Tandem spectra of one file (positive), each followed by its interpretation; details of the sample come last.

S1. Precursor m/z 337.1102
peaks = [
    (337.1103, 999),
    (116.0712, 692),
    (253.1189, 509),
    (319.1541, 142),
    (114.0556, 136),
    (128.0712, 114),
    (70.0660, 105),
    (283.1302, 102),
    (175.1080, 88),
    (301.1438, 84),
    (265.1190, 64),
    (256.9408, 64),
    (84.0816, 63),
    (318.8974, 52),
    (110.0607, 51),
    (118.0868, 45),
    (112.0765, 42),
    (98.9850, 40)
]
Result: By mass alone: 128.0712 C6H10NO2+, 118.0868 C5H12NO2+, 116.0712 C5H10NO2+, 114.0556 C5H8NO2+, 112.0765 C6H10NO+, 110.0607 C6H8NO+, 84.0816 C5H10N+, 70.0660 C4H8N+. Elutes at 94 s.

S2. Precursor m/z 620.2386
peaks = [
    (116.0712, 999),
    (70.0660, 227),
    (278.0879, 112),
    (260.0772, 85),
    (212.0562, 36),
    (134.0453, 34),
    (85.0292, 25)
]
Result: Ion formula probably C23H42NO18+. Elutes at 94 s.
Assigned peaks: m/z 278.0879 C10H16NO8+; m/z 260.0772 C10H14NO7+; m/z 116.0712 C5H10NO2+; m/z 70.0660 C4H8N+

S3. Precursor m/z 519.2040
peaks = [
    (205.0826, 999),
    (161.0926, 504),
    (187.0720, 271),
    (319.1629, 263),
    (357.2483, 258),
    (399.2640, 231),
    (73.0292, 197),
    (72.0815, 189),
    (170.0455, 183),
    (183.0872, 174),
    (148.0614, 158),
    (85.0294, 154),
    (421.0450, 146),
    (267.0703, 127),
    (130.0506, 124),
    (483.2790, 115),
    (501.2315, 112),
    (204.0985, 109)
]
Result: By mass alone: 170.0455 C7H8NO4+, 161.0926 C6H13N2O3+, 148.0614 C5H10NO4+, 130.0506 C5H8NO3+, 73.0292 C3H5O2+, 72.0815 C4H10N+. Elutes at 95 s.

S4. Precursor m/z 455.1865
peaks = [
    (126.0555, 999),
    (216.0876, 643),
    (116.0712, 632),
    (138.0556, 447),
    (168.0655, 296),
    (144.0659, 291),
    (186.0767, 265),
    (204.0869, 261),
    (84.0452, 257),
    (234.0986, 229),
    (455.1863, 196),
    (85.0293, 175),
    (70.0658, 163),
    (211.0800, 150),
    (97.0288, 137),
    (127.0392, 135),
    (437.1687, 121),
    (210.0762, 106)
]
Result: C17H31N2O12+; most likely C17H30N2O12 as [M+H]+. No structure assigned. Elutes at 95 s.
Assigned peaks: m/z 455.1863 precursor; m/z 234.0986 C9H16NO6+; m/z 216.0876 C9H14NO5+; m/z 210.0762 C10H12NO4+; m/z 204.0869 C8H14NO5+; m/z 186.0767 C8H12NO4+; m/z 168.0655 C8H10NO3+; m/z 144.0659 C6H10NO3+; m/z 138.0556 C7H8NO2+; m/z 127.0392 C6H7O3+; m/z 126.0555 C6H8NO2+; m/z 116.0712 C5H10NO2+; m/z 97.0288 C5H5O2+; m/z 85.0293 C4H5O2+; m/z 84.0452 C4H6NO+; m/z 70.0658 C4H8N+

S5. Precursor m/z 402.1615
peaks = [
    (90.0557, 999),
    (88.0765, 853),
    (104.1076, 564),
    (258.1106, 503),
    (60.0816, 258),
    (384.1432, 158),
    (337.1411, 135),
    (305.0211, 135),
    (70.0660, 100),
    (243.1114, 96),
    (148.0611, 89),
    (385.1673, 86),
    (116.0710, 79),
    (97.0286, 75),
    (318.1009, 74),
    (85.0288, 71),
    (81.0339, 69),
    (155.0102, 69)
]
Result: By mass alone: 148.0611 C5H10NO4+, 116.0710 C5H10NO2+, 104.1076 C5H14NO+, 97.0286 C5H5O2+, 90.0557 C3H8NO2+, 88.0765 C4H10NO+, 85.0288 C4H5O2+, 81.0339 C5H5O+. Formula candidates: C14H28NO12+, score 0.08. Elutes at 95 s.

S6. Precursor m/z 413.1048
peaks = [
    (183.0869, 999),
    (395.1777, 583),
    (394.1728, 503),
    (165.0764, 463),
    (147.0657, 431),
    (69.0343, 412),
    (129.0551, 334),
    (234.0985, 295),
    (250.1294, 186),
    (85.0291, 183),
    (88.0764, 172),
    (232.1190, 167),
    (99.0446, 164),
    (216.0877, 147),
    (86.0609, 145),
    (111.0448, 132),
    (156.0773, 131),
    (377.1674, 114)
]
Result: By mass alone: 165.0764 C6H13O5+, 156.0773 C6H10N3O2+, 147.0657 C6H11O4+, 129.0551 C6H9O3+, 111.0448 C6H7O2+, 99.0446 C5H7O2+, 88.0764 C4H10NO+, 86.0609 C4H8NO+, 85.0291 C4H5O2+, 69.0343 C4H5O+. Elutes at 95 s.

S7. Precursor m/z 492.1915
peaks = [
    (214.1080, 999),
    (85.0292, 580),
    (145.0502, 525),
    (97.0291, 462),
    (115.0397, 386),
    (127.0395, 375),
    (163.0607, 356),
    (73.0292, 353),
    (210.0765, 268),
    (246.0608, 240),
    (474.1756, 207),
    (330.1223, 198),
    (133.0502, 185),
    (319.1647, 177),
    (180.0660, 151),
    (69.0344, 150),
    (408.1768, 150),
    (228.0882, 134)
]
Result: Ion formula probably C17H34NO15+. Elutes at 96 s.
Assigned peaks: m/z 228.0882 C10H14NO5+; m/z 214.1080 C10H16NO4+; m/z 210.0765 C10H12NO4+; m/z 180.0660 C9H10NO3+; m/z 163.0607 C6H11O5+; m/z 145.0502 C6H9O4+; m/z 133.0502 C5H9O4+; m/z 127.0395 C6H7O3+; m/z 115.0397 C5H7O3+; m/z 97.0291 C5H5O2+; m/z 85.0292 C4H5O2+; m/z 73.0292 C3H5O2+; m/z 69.0344 C4H5O+

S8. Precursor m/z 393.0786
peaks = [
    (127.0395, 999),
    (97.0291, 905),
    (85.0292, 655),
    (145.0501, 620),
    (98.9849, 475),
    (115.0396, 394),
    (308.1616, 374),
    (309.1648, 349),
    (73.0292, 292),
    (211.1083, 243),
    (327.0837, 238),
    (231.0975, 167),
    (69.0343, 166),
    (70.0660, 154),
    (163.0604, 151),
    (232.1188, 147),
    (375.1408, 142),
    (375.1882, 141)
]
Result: By mass alone: 145.0501 C6H9O4+, 127.0395 C6H7O3+, 115.0396 C5H7O3+, 97.0291 C5H5O2+, 85.0292 C4H5O2+, 73.0292 C3H5O2+, 70.0660 C4H8N+, 69.0343 C4H5O+. Formula candidates: C14H21N2O7S2+, score 0.16. Elutes at 96 s.

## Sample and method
Source given for the study: cereal vinegar sediment (food)
Instrument: Q Exactive HF-X
Extract: 80% methanol
Material: cereal vinegar sediment
Method: positive mode, HSS T3, Q Exactive HF-X
Data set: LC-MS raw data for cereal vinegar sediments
